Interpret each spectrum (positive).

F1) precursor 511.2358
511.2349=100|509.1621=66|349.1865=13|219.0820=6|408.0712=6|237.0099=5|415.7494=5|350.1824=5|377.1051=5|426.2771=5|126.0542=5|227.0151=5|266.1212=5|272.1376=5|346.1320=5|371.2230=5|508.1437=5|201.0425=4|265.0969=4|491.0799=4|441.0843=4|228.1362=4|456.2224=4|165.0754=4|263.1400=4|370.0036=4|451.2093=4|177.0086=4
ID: Ion formula probably C20H40NaO13+. Another ion of the same compound would help confirm this. Elutes at 2.3 min.

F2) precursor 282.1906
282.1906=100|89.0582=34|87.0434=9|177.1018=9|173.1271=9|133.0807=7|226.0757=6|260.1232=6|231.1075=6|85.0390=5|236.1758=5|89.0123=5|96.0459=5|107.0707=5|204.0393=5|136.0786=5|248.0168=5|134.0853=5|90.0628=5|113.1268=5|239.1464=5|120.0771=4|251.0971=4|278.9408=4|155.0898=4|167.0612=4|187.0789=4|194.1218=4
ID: Ion formula probably C12H28NO6+. Elutes at 2.4 min.

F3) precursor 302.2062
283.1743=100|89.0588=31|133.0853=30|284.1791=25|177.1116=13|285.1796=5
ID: Reads as magnesium adduct ion (MgC16H31O2Na+). (p = 0.53). Elutes at 2.2 min.

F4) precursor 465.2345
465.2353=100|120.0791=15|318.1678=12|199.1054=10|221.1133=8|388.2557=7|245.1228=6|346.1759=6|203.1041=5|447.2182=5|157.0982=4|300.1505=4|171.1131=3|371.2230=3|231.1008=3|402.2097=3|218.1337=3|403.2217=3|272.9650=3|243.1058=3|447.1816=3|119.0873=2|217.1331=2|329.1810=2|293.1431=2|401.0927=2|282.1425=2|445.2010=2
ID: Ion formula probably C22H33N4O7+. Elutes at 2.3 min.

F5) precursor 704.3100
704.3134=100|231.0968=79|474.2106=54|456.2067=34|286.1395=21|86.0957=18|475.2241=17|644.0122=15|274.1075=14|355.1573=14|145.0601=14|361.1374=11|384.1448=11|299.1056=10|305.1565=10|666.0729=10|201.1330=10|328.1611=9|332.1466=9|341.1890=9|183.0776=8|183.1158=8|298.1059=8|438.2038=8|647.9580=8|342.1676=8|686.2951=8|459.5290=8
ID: By mass alone: 145.0601 C5H9N2O3+, 86.0957 C5H12N+. Commonly read as 86.0957 (leucine or isoleucine immonium), though other structures fit. Elutes at 2.2 min.

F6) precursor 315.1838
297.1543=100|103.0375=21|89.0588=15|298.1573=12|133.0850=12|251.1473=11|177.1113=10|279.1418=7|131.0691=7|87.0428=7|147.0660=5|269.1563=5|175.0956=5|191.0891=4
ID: Reads as magnesium adduct ion (MgC15H31O3S+). (p = 0.50). Elutes at 2.2 min.

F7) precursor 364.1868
116.0701=100 "C5H10NO2+"|120.0800=96 "C8H10N+"|217.1157=58|110.0708=39 "C5H8N3+"|221.1275=36 "C12H17N2O2+"|364.1846=35 "precursor"|251.1479=31|223.1552=21 "C13H21NO2+•"|249.1155=20 "C17H15NO+•"|250.1221=13 "C17H16NO+"|222.1338=13|346.1711=12|275.1091=11|205.0950=10|177.1084=10|181.0381=9|204.1187=9|249.1626=8|319.1262=8 "C16H19N2O5+"|342.0662=8|347.1688=8|203.0260=8|178.1323=8 "C10H16N3+"|245.1262=8|221.1034=7|346.1135=7|119.0691=7|305.0588=7
ID: Ion formula probably C18H26N3O5+. (p = 0.63). Elutes at 2.3 min.
Possible structures for C18H25N3O5 [M+H]+ (probability): Phe-Thr-Pro, CC(O)C(NC(=O)C(N)Cc1ccccc1)C(=O)N1CCCC1C(=O)O: 19%; Thr-Phe-Pro, CC(O)C(N)C(=O)NC(Cc1ccccc1)C(=O)N1CCCC1C(=O)O: 19%; none of these: 62%

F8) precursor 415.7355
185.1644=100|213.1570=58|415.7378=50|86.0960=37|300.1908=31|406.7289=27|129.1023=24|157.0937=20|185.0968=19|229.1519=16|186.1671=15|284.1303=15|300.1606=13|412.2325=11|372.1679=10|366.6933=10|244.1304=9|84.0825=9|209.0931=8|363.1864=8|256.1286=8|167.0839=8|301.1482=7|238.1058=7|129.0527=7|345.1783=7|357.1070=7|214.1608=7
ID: By mass alone: 129.1023 C6H13N2O+, 86.0960 C5H12N+. Commonly read as 86.0960 (leucine or isoleucine immonium), though other structures fit. Elutes at 2.2 min.

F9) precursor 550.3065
371.2270=100 "C16H35O9+"|550.3088=44 "precursor"|318.1667=25|133.0833=21|372.2308=13|531.2125=13|177.1116=12|319.1739=12|89.0595=8 "C4H9O2+"|171.1126=6|437.2295=5|207.1161=4 "C16H15+"
ID: Ion C22H48NO14+, likely [M+NH4]+ of C22H44O14; structure open. Class: Organooxygen compounds. This scan alone may not settle the call. (p = 0.88). Elutes at 2.4 min.
Possible structures for C22H44O14 [M+NH4]+ (probability): OCCOCCOCCOCCOCCOCCOCCOCCOC1OC(CO)C(O)C(O)C1O (in silico): 16%; none of these: 84%

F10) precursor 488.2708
488.2727=100 "precursor"|357.1799=75 "C20H25N2O4+"|286.1429=49|187.0701=23 "C7H11N2O4+"|203.1441=17|86.0945=16|470.2562=13|171.1146=12|318.1560=12 "C14H24NO7+"|143.1166=11|287.1438=11|371.1879=11|160.0589=10|241.0557=10 "C8H9N4O5+"|329.1807=10 "C14H25N4O5+"|187.1107=9 "C13H15O+"|486.2492=9|249.1574=9|358.1977=9 "C16H28N3O6+"|407.1596=9|87.0562=8|393.1938=8|474.2526=8 "C20H36N5O8+"|136.0799=8|159.0857=8|405.1810=8|447.7330=8|158.1031=8 "C5H12N5O+"
ID: Ion formula probably C21H38N5O8+. (p = 0.58). Elutes at 2.4 min.

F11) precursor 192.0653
146.0596=100 "C9H8NO+"|174.0537=34 "C10H8NO2+"|192.0638=23 "precursor"|147.0629=7|128.0485=4 "C9H6N+"|132.0454=4
ID: Tentatively (2-oxo-2,3-dihydro-1H-indol-3-yl)acetic acid, O=C(O)CC1C(O)=Nc2ccccc21 (C10H9NO3, [M+H]+). This scan alone may not settle the call. (p = 0.57). Elutes at 2.4 min.
Possible structures for C10H9NO3 [M+H]+ (probability): (2-oxo-2,3-dihydro-1H-indol-3-yl)acetic acid, O=C(O)CC1C(O)=Nc2ccccc21: 57%; 5-hydroxyindole-3-acetic acid, O=C(O)Cc1c[nH]c2ccc(O)cc12: 4%; none of these: 39%

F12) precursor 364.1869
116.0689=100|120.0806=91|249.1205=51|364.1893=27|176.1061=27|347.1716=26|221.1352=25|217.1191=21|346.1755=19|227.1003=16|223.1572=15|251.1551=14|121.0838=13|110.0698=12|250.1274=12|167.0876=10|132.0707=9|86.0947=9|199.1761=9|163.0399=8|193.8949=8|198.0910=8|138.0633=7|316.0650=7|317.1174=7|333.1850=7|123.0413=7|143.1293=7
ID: Ion formula probably C18H26N3O5+. This spectrum alone may not be enough to confirm it. Elutes at 2.3 min.

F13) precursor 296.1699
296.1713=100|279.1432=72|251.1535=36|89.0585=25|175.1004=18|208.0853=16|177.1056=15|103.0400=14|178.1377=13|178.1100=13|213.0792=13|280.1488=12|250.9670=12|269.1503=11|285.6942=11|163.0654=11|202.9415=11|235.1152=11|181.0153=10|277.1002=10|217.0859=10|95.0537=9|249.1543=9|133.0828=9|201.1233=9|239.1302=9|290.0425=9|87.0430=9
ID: Ion formula probably C12H26NO7+. This scan alone may not settle the call. Elutes at 2.4 min.

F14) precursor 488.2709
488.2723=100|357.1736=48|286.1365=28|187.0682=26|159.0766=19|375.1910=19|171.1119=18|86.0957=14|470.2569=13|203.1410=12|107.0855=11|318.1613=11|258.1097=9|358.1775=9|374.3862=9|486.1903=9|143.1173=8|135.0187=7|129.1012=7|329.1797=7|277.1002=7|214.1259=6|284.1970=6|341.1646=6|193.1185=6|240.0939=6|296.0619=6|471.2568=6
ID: By mass alone: 107.0855 C8H11+, 86.0957 C5H12N+. Commonly read as 86.0957 (leucine or isoleucine immonium), though other structures fit. Elutes at 2.4 min.

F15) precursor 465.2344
465.2343=100 "precursor"|318.1697=28 "C18H24NO4+"|199.1051=20|120.0802=14 "C8H10N+"|171.1105=12|221.1139=11 "C8H17N2O5+"|217.1341=11 "C13H17N2O+"|245.1245=10 "C9H17N4O4+"|447.2262=9|371.2266=7|172.1217=6|346.1772=5|318.0680=4|388.2627=4|231.0994=4 "C12H13N3O2+•"|203.0999=4|132.0399=4 "C3H6N3O3+"|437.1373=4|329.1762=3 "C21H21N4+"|342.9085=3|200.0844=3|320.1237=3 "C15H18N3O5+"|369.0865=3|139.0829=3|317.1060=3 "C20H15NO3+•"|428.2449=3|133.0845=3|336.1884=3
ID: Ion C22H33N4O7+, likely [M+H]+ of C22H32N4O7; structure open. (p = 0.75). Elutes at 2.3 min.
Possible structures for C22H32N4O7 [M+H]+ (probability): CC(O)C(NC(=O)C(NC(=O)C1CCCN1C(=O)C(N)Cc1ccccc1)C(C)O)C(=O)O (in silico): 13%; none of these: 87%

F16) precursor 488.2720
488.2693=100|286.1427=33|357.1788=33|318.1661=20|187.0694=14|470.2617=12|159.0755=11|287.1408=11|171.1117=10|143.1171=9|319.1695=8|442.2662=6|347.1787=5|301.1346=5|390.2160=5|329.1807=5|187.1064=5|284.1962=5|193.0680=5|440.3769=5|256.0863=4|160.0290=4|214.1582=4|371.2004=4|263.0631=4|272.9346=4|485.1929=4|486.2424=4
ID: Tentative formulas, best first: C24H39N3NaO6+ (score 0.15, explains 97%). Precursor loses H2O to 470.2617, CH2O2 to 442.2662. By mass alone: 159.0755 C6H11N2O3+. Elutes at 2.4 min.

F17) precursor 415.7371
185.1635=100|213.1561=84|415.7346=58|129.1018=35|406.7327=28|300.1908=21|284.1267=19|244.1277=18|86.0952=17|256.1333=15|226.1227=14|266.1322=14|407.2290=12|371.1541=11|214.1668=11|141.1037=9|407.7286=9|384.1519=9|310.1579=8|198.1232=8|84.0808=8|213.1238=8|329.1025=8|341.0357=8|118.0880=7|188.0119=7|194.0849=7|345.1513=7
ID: By mass alone: 86.0952 C5H12N+, 84.0808 C5H10N+. Commonly read as 86.0952 (leucine or isoleucine immonium), though other structures fit. Elutes at 2.2 min.

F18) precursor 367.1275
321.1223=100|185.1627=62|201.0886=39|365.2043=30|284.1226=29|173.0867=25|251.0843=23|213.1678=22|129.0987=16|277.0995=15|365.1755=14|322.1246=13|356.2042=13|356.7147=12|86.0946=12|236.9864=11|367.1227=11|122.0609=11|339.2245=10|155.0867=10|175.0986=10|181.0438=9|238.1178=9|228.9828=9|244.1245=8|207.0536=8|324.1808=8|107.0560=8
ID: Ion formula probably C20H19N2O5+. This scan alone may not settle the call. Much of the strong signal is not assigned to this ion. Elutes at 2.2 min.

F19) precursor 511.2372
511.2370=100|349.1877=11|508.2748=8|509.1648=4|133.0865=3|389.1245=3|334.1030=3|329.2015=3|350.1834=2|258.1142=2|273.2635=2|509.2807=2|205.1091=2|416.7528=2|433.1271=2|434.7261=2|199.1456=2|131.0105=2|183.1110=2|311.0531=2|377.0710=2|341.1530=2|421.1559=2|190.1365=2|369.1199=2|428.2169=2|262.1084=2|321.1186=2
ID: Ion formula probably C20H40NaO13+. Another ion of the same compound would help confirm this. Elutes at 2.2 min.

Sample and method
Species: Homo sapiens
Acquired on: maXis
Study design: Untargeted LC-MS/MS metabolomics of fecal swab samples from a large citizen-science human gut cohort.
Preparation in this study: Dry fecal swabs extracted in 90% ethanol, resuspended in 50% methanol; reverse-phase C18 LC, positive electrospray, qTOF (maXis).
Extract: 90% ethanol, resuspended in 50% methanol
Material: feces
Clinical group: healthy
Study: AmericanGut3K dataset
